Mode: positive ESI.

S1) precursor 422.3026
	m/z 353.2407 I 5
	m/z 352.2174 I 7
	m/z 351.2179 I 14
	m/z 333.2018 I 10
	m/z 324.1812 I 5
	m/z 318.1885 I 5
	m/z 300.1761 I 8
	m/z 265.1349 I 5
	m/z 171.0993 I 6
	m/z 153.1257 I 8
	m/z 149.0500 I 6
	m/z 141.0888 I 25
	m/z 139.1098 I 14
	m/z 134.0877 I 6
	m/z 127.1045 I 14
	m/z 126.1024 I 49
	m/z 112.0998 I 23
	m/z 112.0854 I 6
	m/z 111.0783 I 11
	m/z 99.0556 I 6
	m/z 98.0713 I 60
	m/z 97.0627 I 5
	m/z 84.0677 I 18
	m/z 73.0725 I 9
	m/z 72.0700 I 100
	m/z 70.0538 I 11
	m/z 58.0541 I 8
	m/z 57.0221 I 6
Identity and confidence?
By mass alone: 99.0556 C4H7N2O+. Elutes at 0.5 min.

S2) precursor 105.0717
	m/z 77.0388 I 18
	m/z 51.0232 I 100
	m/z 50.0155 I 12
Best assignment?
By mass alone: 77.0388 C6H5+, 51.0232 C4H3+. Elutes at 0.6 min.

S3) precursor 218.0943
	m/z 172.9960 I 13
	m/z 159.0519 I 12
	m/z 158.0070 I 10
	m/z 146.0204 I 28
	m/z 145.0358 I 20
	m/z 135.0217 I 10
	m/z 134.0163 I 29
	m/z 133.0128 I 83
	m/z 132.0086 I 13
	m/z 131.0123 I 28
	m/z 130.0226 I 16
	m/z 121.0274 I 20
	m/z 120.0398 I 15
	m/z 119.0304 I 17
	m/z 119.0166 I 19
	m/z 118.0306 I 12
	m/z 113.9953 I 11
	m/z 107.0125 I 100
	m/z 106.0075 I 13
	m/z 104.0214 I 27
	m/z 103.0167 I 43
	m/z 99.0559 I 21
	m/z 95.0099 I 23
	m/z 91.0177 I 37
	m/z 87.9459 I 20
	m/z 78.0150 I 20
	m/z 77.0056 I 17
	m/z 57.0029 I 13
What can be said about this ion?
By mass alone: 99.0559 C4H7N2O+. Elutes at 0.8 min.

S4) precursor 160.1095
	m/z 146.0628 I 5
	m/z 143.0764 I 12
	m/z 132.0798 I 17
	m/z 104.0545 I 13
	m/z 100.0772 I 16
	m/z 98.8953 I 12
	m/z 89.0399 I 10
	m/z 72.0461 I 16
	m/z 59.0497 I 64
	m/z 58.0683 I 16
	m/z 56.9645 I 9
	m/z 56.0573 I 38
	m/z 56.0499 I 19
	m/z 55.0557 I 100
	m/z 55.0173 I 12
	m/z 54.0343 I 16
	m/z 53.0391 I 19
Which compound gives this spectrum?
Tentative composition C9H15NNa+. Another ion of the same compound would help confirm this. Some main peaks are unassigned, so the spectrum may be mixed. Elutes at 0.8 min.

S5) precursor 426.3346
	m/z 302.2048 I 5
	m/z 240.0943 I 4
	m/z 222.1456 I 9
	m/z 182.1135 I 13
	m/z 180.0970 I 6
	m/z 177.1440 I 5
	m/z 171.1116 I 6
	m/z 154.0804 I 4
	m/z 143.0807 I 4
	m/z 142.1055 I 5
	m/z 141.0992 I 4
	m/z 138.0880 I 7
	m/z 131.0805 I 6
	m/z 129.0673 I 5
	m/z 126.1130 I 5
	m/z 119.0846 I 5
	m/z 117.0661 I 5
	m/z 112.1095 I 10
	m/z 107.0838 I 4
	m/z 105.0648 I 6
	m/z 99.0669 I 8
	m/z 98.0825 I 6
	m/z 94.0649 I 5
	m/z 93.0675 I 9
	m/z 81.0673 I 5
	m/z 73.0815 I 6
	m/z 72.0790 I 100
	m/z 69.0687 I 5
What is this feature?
Tentative composition C28H44NO2+. Some main peaks are unassigned, so the spectrum may be mixed. Elutes at 0.8 min.

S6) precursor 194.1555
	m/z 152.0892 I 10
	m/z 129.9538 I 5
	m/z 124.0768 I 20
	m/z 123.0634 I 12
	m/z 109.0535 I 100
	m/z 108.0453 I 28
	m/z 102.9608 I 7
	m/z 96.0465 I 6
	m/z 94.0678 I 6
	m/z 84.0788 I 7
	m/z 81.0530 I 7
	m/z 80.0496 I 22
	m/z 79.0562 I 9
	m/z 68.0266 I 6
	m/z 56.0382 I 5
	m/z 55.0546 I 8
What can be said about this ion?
By mass alone: 124.0768 C7H10NO+, 108.0453 C6H6NO+, 80.0496 C5H6N+, 55.0546 C4H7+. Elutes at 0.9 min.

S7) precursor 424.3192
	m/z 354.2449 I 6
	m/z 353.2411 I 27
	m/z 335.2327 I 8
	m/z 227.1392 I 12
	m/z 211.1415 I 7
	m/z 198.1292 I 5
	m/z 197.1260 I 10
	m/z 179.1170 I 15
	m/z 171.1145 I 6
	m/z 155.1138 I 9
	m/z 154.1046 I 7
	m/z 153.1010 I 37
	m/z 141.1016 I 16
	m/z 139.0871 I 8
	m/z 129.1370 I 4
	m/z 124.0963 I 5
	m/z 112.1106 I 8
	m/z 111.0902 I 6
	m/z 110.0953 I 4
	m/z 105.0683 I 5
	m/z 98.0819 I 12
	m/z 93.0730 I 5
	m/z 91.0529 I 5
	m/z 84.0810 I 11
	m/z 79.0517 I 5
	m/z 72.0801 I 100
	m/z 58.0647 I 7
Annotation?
By mass alone: 112.1106 C7H14N+, 84.0810 C5H10N+, 72.0801 C4H10N+, 58.0647 C3H8N+. Elutes at 0.9 min.

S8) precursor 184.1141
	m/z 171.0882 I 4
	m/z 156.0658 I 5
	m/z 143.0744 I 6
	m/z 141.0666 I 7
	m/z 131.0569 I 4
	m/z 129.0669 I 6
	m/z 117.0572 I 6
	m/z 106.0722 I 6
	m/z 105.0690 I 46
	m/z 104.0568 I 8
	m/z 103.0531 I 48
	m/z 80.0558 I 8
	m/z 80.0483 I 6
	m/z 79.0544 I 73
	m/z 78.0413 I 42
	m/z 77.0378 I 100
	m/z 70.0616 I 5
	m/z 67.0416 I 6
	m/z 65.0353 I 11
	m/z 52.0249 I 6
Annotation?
By mass alone: 79.0544 C6H7+. Tentative formulas, best first: C10H18NS+ 0.19. Elutes at 0.9 min.

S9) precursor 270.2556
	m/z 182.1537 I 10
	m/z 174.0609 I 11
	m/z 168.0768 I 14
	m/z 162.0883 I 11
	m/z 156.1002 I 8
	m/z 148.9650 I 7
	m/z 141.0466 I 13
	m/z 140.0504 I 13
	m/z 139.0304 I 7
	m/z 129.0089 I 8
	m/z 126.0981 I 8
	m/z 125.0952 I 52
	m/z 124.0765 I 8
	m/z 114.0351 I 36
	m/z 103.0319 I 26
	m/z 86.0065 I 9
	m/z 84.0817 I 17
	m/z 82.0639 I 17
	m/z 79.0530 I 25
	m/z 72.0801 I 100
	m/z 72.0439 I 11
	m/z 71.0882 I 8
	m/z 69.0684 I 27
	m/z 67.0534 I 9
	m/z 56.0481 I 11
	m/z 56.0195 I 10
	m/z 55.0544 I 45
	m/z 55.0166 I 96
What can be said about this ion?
By mass alone: 84.0817 C5H10N+, 72.0801 C4H10N+, 72.0439 C3H6NO+, 69.0684 C5H9+, 56.0481 C3H6N+, 55.0544 C4H7+, 55.0166 C3H3O+. Commonly read as 84.0817 (lysine or pipecolate immonium), though other structures fit. Elutes at 0.9 min.

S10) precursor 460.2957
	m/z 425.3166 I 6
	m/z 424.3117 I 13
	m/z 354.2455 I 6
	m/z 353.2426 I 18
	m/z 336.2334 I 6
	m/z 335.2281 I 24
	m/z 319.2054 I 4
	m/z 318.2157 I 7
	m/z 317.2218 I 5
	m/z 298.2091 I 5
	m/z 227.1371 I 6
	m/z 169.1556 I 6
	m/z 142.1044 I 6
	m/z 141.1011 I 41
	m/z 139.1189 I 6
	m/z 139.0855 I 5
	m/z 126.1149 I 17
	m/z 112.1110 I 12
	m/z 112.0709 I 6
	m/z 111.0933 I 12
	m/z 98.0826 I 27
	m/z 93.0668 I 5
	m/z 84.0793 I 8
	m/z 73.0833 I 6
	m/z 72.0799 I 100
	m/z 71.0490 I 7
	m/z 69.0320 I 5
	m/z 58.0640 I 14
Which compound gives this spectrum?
By mass alone: 112.1110 C7H14N+, 84.0793 C5H10N+, 72.0799 C4H10N+, 58.0640 C3H8N+. Elutes at 1.0 min.

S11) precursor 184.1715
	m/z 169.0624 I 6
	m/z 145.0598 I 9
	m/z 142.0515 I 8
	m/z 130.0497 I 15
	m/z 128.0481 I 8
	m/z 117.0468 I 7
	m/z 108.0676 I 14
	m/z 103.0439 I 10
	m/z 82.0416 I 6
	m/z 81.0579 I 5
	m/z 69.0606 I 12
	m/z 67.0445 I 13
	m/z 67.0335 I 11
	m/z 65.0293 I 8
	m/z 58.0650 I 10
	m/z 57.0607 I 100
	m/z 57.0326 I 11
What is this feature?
Unknown. Elutes at 1.0 min.

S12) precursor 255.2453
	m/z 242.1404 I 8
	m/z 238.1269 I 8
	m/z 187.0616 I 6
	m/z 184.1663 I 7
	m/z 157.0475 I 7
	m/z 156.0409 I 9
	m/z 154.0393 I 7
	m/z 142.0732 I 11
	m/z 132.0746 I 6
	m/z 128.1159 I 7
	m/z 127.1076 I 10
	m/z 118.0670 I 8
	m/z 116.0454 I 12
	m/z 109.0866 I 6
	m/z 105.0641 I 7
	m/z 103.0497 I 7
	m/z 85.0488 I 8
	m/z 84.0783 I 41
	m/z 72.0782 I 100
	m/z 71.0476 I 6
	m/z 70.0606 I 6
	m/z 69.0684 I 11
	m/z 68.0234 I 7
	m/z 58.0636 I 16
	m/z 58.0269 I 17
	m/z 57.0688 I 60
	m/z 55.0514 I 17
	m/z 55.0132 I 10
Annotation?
Not annotated. Elutes at 1.0 min.

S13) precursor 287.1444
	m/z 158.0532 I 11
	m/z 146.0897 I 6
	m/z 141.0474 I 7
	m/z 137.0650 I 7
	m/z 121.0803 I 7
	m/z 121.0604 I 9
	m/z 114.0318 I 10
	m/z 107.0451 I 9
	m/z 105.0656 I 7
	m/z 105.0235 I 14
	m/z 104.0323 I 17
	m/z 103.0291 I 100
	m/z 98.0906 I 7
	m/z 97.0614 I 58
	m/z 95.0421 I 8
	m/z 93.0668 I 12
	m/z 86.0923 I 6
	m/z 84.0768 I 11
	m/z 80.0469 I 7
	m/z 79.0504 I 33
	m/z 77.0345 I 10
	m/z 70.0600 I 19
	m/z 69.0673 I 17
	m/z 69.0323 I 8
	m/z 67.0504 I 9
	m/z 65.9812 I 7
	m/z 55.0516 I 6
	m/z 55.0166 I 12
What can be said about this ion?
By mass alone: 55.0166 C3H3O+. Elutes at 1.1 min.

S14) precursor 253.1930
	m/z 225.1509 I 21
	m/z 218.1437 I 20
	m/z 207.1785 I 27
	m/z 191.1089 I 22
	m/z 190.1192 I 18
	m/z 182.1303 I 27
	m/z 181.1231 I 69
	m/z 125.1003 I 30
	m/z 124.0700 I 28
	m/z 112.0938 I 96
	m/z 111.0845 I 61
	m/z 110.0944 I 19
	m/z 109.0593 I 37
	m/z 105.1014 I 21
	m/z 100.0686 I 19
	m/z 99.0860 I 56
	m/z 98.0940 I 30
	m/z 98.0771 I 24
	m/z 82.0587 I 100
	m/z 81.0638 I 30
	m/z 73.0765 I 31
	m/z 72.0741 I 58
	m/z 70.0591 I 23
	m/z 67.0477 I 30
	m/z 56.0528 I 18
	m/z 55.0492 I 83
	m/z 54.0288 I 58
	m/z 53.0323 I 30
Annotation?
By mass alone: 105.1014 C4H13N2O+, 73.0765 C3H9N2+. Elutes at 1.1 min.

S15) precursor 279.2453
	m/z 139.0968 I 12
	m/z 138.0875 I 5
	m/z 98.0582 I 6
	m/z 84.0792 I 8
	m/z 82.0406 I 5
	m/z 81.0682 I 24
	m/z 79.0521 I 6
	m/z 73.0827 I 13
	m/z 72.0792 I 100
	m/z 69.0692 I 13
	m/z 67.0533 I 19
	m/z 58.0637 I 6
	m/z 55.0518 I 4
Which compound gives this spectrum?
By mass alone: 72.0792 C4H10N+, 69.0692 C5H9+, 58.0637 C3H8N+. Elutes at 1.1 min.

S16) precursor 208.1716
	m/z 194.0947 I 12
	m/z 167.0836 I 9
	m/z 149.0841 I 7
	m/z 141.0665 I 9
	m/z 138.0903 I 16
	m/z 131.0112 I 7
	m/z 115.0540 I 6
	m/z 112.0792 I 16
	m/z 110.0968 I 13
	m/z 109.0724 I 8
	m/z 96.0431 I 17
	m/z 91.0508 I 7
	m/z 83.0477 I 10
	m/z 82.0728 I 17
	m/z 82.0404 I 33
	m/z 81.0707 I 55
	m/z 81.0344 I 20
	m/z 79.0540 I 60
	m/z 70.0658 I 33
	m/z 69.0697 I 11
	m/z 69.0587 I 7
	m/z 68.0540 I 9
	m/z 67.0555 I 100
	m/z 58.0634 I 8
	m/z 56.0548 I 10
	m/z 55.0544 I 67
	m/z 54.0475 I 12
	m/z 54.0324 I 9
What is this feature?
By mass alone: 110.0968 C7H12N+, 81.0707 C6H9+, 81.0344 C5H5O+, 70.0658 C4H8N+, 67.0555 C5H7+, 55.0544 C4H7+. Commonly read as 70.0658 (proline immonium), though other structures fit. Elutes at 1.1 min.

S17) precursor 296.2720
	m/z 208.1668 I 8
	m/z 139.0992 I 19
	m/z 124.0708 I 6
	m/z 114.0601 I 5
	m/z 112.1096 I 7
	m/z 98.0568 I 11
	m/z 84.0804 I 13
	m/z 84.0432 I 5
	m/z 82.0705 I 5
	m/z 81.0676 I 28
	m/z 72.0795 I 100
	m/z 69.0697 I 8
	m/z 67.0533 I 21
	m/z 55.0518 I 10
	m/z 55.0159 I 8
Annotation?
By mass alone: 84.0804 C5H10N+, 72.0795 C4H10N+, 69.0697 C5H9+. Elutes at 1.2 min.

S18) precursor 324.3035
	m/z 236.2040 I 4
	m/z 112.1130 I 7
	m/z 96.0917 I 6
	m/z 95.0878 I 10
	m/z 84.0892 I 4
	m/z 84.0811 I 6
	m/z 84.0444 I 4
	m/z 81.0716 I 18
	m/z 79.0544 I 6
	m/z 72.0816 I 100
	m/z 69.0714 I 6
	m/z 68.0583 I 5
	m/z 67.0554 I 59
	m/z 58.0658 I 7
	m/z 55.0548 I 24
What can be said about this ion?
By mass alone: 112.1130 C7H14N+, 84.0811 C5H10N+, 79.0544 C6H7+, 72.0816 C4H10N+, 67.0554 C5H7+, 58.0658 C3H8N+, 55.0548 C4H7+. Elutes at 1.2 min.

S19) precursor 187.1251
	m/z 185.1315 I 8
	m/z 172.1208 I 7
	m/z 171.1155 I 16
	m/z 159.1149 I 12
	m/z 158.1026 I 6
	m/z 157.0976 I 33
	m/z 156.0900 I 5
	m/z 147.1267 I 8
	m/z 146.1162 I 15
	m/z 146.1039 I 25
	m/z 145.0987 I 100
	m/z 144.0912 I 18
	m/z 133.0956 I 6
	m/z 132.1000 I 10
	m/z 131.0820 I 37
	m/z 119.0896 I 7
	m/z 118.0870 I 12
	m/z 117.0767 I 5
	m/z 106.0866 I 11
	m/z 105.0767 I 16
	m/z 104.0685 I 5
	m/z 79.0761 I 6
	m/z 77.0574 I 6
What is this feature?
No confident match or formula. Elutes at 1.2 min.

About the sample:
Species named by the depositors: Marine sponges, algae and tunicates
Study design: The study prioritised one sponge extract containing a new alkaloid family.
Method: UPLC-QTOF MS/MS, Agilent 6545
Material: marine sponge n-BuOH extract
Extract: n-BuOH partition of EtOH extract
Data set: Marine Specimens Lab
